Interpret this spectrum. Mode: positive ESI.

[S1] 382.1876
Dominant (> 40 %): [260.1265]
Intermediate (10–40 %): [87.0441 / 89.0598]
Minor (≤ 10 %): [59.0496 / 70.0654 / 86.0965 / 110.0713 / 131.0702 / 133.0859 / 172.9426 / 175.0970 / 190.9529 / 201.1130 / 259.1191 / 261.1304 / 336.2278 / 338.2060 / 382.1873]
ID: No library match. Candidate ion formulas, none certain: C19H28NO7+ (score 0.11, explains 75%). Fragments with one fitting formula: 89.0598 C4H9O2+, 87.0441 C4H7O2+. Observed at 3.4 min.

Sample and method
Organism: Homo sapiens
MS platform: Q Exactive
Study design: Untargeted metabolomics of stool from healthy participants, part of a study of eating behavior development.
Material: stool
Method: C18 RP-UHPLC, Q Exactive, positive mode
Extract: ethanol-water (9:1)
Clinical group: healthy
Title: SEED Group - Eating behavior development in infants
